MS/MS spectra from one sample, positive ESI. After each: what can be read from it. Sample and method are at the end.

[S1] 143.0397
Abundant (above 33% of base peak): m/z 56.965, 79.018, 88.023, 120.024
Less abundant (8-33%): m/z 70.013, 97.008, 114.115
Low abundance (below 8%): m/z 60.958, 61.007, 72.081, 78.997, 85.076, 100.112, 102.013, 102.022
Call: Unknown. Observed at 744 s.

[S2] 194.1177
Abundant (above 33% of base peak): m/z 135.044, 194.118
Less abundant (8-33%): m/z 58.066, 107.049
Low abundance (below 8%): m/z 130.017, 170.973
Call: Likely formula C11H16NO2 ([M]+, ion C11H16NO2+). Confidence 0.88. Observed at 749 s.
Ranked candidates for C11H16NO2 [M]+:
- (4-carboxyphenyl)methyl-trimethylazanium, C[N+](C)(C)Cc1ccc(C(=O)O)cc1, p=0.52
- (3-carboxyphenyl)methyl-trimethylazanium, C[N+](C)(C)Cc1cccc(C(=O)O)c1, p=0.06
- not listed, p=0.42
Peaks:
- m/z 194.118 precursor
- m/z 135.044 C8H7O2+ (C3H9N lost)
- m/z 107.049 C7H7O+ (C4H9NO lost)
- m/z 58.066 C3H8N+ (C8H8O2 lost)

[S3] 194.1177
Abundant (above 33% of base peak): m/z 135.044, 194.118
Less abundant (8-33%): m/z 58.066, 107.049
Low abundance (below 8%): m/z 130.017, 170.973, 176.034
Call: Likely formula C11H16NO2 ([M]+, ion C11H16NO2+). Confidence 0.87. Observed at 793 s.
Ranked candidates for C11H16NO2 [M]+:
- (4-carboxyphenyl)methyl-trimethylazanium, C[N+](C)(C)Cc1ccc(C(=O)O)cc1, p=0.52
- (3-carboxyphenyl)methyl-trimethylazanium, C[N+](C)(C)Cc1cccc(C(=O)O)c1, p=0.06
- not listed, p=0.42
Peaks:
- m/z 194.118 precursor
- m/z 135.044 C8H7O2+ (C3H9N lost)
- m/z 107.049 C7H7O+ (C4H9NO lost)
- m/z 58.066 C3H8N+ (C8H8O2 lost)

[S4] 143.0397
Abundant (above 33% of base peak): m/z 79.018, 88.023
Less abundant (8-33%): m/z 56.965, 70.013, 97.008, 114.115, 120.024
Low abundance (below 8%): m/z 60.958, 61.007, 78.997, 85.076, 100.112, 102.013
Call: Unassigned. Observed at 793 s.

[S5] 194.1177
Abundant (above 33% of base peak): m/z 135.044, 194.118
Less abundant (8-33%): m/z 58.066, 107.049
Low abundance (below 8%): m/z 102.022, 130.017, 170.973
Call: Likely formula C11H16NO2 ([M]+, ion C11H16NO2+). Confidence 0.87. Observed at 840 s.
Ranked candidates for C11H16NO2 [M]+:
- (4-carboxyphenyl)methyl-trimethylazanium, C[N+](C)(C)Cc1ccc(C(=O)O)cc1, p=0.52
- (3-carboxyphenyl)methyl-trimethylazanium, C[N+](C)(C)Cc1cccc(C(=O)O)c1, p=0.06
- not listed, p=0.42
Peaks:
- m/z 194.118 precursor
- m/z 135.044 C8H7O2+ (C3H9N lost)
- m/z 107.049 C7H7O+ (C4H9NO lost)
- m/z 58.066 C3H8N+ (C8H8O2 lost)

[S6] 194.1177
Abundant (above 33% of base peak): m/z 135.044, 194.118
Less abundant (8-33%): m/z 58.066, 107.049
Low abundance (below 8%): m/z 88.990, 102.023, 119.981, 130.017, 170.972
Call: Likely formula C11H16NO2 ([M]+, ion C11H16NO2+). Confidence 0.87. Observed at 889 s.
Ranked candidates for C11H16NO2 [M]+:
- (4-carboxyphenyl)methyl-trimethylazanium, C[N+](C)(C)Cc1ccc(C(=O)O)cc1, p=0.52
- (3-carboxyphenyl)methyl-trimethylazanium, C[N+](C)(C)Cc1cccc(C(=O)O)c1, p=0.06
- not listed, p=0.42
Peaks:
- m/z 194.118 precursor
- m/z 135.044 C8H7O2+ (C3H9N lost)
- m/z 107.049 C7H7O+ (C4H9NO lost)
- m/z 58.066 C3H8N+ (C8H8O2 lost)

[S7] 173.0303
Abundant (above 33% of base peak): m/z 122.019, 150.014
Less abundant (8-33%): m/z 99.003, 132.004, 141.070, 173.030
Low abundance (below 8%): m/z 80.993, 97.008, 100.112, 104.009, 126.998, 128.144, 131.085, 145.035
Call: Not annotated. Observed at 962 s.

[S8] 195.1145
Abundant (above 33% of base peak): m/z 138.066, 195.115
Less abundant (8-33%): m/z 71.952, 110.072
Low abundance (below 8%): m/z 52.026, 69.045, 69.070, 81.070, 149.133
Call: Small ions: 81.070 C6H9+, 69.070 C5H9+. Observed at 968 s.

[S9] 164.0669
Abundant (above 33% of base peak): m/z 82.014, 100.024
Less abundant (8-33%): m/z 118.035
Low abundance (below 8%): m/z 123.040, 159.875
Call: Reads as magnesium adduct ion (MgC6H10N3O+). Confidence 0.56. Observed at 974 s.

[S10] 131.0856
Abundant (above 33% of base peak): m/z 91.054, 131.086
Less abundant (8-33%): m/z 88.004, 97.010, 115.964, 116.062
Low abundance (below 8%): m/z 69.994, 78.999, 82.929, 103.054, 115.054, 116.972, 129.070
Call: Tentative composition C10H11+. Observed at 1007 s.

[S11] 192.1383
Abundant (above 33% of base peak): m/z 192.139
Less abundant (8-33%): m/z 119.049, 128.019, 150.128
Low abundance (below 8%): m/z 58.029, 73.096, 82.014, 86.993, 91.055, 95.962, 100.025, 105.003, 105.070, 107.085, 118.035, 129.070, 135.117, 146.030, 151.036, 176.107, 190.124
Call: Likely formula C12H17NO ([M+H]+, ion C12H18NO+). Confidence 0.94. Observed at 1010 s.
Ranked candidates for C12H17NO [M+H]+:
- 3-methyl-3-azatetracyclo[5.4.1.02,6.08,11]dodecan-4-one, CN1C(=O)CC2C3CC(C4CCC34)C21, p=0.06
- N-(2,6-Diethylphenyl)acetamide, CCc1cccc(CC)c1NC(C)=O, p=0.04
- DEET, CCN(CC)C(=O)c1cccc(C)c1, p=0.03
- not listed, p=0.87
Peaks:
- m/z 192.139 precursor
- m/z 176.107 C11H14NO+ (CH4 lost)
- m/z 150.128 C10H16N+ (C2H2O lost)
- m/z 135.117 C10H15+ (C2H3NO lost)
- m/z 129.070 C10H9+ (C2H9NO lost)
- m/z 119.049 C8H7O+ (C4H11N lost)
- m/z 107.085 C8H11+ (C4H7NO lost)
- m/z 105.070 C8H9+ (C4H9NO lost)
- m/z 91.055 C7H7+ (C5H11NO lost)
- m/z 58.029 C2H4NO+ (C10H14 lost)

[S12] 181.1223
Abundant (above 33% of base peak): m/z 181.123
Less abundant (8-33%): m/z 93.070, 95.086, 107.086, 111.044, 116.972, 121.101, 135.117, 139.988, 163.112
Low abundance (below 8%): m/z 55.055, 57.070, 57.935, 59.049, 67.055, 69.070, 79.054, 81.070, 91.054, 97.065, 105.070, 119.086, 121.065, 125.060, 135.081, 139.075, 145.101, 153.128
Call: Likely formula C11H16O2 ([M+H]+, ion C11H17O2+). Confidence 0.83. Observed at 1012 s.
Peaks:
- m/z 181.123 precursor
- m/z 163.112 C11H15O+ (H2O lost)
- m/z 153.128 C10H17O+ (CO lost)
- m/z 145.101 C11H13+ (2 H2O lost)
- m/z 139.075 C8H11O2+ (C3H6 lost)
- m/z 135.117 C10H15+ (CH2O2 lost)
- m/z 135.081 C9H11O+ (C2H6O lost)
- m/z 125.060 C7H9O2+ (C4H8 lost)
- m/z 121.101 C9H13+ (C2H4O2 lost)
- m/z 121.065 C8H9O+ (C3H8O lost)
- m/z 119.086 C9H11+ (C2H6O2 lost)
- m/z 111.044 C6H7O2+ (C5H10 lost)
- m/z 107.086 C8H11+ (C3H6O2 lost)
- m/z 105.070 C8H9+ (C3H8O2 lost)
- m/z 97.065 C6H9O+ (C5H8O lost)
- m/z 95.086 C7H11+ (C4H6O2 lost)
- m/z 93.070 C7H9+ (C4H8O2 lost)
- m/z 91.054 C7H7+ (C4H10O2 lost)
- m/z 81.070 C6H9+ (C5H8O2 lost)
- m/z 79.054 C6H7+ (C5H10O2 lost)
- m/z 69.070 C5H9+ (C6H8O2 lost)
- m/z 67.055 C5H7+ (C6H10O2 lost)
- m/z 59.049 C3H7O+ (C8H10O lost)
- m/z 57.070 C4H9+ (C7H8O2 lost)
- m/z 55.055 C4H7+ (C7H10O2 lost)

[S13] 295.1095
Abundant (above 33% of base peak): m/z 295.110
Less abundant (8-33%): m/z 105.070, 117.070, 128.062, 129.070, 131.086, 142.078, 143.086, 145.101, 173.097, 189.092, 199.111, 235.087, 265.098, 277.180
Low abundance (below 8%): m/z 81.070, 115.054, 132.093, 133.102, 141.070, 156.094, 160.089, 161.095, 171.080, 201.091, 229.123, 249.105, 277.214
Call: Tentative composition C16H20ClO3+. Confidence 0.71. Observed at 1019 s.
Peaks:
- m/z 295.110 precursor
- m/z 249.105 C15H18ClO+ (CH2O2 lost)
- m/z 229.123 C15H17O2+ (CH3ClO lost)
- m/z 201.091 C13H13O2+ (C3H7ClO lost)
- m/z 199.111 C14H15O+ (C2H5ClO2 lost)
- m/z 189.092 C12H13O2+ (C4H7ClO lost)
- m/z 173.097 C12H13O+ (C4H7ClO2 lost)
- m/z 171.080 C12H11O+ (C4H9ClO2 lost)
- m/z 160.089 C11H12O+•
- m/z 156.094 C12H12+•
- m/z 145.101 C11H13+ (C5H7ClO3 lost)
- m/z 143.086 C11H11+ (C5H9ClO3 lost)
- m/z 142.078 C11H10+•
- m/z 141.070 C11H9+ (C5H11ClO3 lost)
- m/z 133.102 C10H13+ (C6H7ClO3 lost)
- m/z 132.093 C10H12+•
- m/z 131.086 C10H11+ (C6H9ClO3 lost)
- m/z 129.070 C10H9+ (C6H11ClO3 lost)
- m/z 128.062 C10H8+•
- m/z 117.070 C9H9+ (C7H11ClO3 lost)
- m/z 115.054 C9H7+ (C7H13ClO3 lost)
- m/z 105.070 C8H9+ (C8H11ClO3 lost)
- m/z 81.070 C6H9+

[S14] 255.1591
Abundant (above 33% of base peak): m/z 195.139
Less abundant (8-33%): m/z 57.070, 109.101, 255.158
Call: Likely formula C14H22O4 ([M+H]+, ion C14H23O4+). Confidence 0.82. Observed at 1019 s.
Ranked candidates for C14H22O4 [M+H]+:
- 3,4-diacetyl-3-butylhexane-2,5-dione, CCCCC(C(C)=O)(C(C)=O)C(C(C)=O)C(C)=O, p=0.12
- CCCCCC=CC1OC2CC3(CO)OC3C1O2, p=0.07
- CCCC1CC(C(=O)OC)C(=O)C(C(C)C)C1=O, p=0.07
- not listed, p=0.74
Peaks:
- m/z 255.158 precursor
- m/z 195.139 C12H19O2+ (C2H4O2 lost)
- m/z 109.101 C8H13+ (C6H10O4 lost)
- m/z 57.070 C4H9+ (C10H14O4 lost)

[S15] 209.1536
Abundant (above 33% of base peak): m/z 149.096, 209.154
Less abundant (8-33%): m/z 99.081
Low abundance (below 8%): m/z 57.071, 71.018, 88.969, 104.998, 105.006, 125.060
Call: Likely formula C13H20O2 ([M+H]+, ion C13H21O2+). Confidence 0.75. Observed at 1036 s.
Peaks:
- m/z 209.154 precursor
- m/z 149.096 C10H13O+ (C3H8O lost)
- m/z 125.060 C7H9O2+ (C6H12 lost)
- m/z 99.081 C6H11O+ (C7H10O lost)
- m/z 57.071 C4H9+ (C9H12O2 lost)

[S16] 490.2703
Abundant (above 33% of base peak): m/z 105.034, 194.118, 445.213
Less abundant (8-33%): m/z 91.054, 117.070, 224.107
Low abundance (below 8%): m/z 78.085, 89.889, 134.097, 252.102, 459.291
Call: Tentative composition C29H36N3O4+. Confidence 0.80. Observed at 1041 s.
Peaks:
- m/z 445.213 C27H29N2O4+ (C2H7N lost)
- m/z 252.102 C16H14NO2+
- m/z 224.107 C15H14NO+
- m/z 194.118 C11H16NO2+
- m/z 134.097 C9H12N+
- m/z 117.070 C9H9+
- m/z 105.034 C7H5O+
- m/z 91.054 C7H7+

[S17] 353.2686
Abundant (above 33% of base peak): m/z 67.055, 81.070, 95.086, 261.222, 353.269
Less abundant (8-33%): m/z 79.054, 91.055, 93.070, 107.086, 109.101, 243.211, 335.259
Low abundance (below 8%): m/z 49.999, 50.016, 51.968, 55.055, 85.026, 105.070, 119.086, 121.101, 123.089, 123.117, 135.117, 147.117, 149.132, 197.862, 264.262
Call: Probably MG 18:3, C21H36O4, as [M+H]+. Confidence 0.89. Observed at 1042 s.
Peaks:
- m/z 353.269 precursor
- m/z 335.259 C21H35O3+ (H2O lost)
- m/z 261.222 C18H29O+ (C3H8O3 lost)
- m/z 243.211 C18H27+ (C3H10O4 lost)
- m/z 149.132 C11H17+
- m/z 135.117 C10H15+
- m/z 123.117 C9H15+
- m/z 121.101 C9H13+
- m/z 119.086 C9H11+
- m/z 109.101 C8H13+
- m/z 107.086 C8H11+
- m/z 105.070 C8H9+
- m/z 95.086 C7H11+
- m/z 93.070 C7H9+
- m/z 91.055 C7H7+
- m/z 81.070 C6H9+
- m/z 79.054 C6H7+
- m/z 67.055 C5H7+
- m/z 55.055 C4H7+

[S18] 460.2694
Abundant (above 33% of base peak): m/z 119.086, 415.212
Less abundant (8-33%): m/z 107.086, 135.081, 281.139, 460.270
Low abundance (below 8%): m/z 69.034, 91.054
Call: Tentative composition C26H38NO6+. A better scan would help confirm this. Confidence 0.73. Observed at 1045 s.
Peaks:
- m/z 460.270 precursor
- m/z 415.212 C24H31O6+ (C2H7N lost)
- m/z 281.139 C15H21O5+ (C11H17NO lost)
- m/z 135.081 C9H11O+
- m/z 119.086 C9H11+
- m/z 107.086 C8H11+
- m/z 91.054 C7H7+
- m/z 69.034 C4H5O+

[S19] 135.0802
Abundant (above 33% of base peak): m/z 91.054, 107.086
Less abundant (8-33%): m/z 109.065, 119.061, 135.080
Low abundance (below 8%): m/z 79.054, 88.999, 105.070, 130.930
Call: Likely formula C9H10O ([M+H]+, ion C9H11O+). Class: Benzene and substituted derivatives. Confidence 0.87. Observed at 1047 s.
Ranked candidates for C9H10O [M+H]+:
- 3,4-Dimethylbenzaldehyde, Cc1ccc(C=O)cc1C, p=0.15
- 2,4-Dimethylbenzaldehyde, Cc1ccc(C=O)c(C)c1, p=0.07
- 3,5-Dimethylbenzaldehyde, Cc1cc(C)cc(C=O)c1, p=0.04
- not listed, p=0.74
Peaks:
- m/z 135.080 precursor
- m/z 109.065 C7H9O+ (C2H2 lost)
- m/z 107.086 C8H11+ (CO lost)
- m/z 105.070 C8H9+ (CH2O lost)
- m/z 91.054 C7H7+ (C2H4O lost)

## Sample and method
Source: Camellia sinensis
Mass spectrometer: Thermo Q-Exactive Focus
Time: 5 years storage
Treatment: Qingzhuan brick tea
Material: dark tea leaves
Factory: Hubei Yangloudong Tea Industry Co. Ltd
Data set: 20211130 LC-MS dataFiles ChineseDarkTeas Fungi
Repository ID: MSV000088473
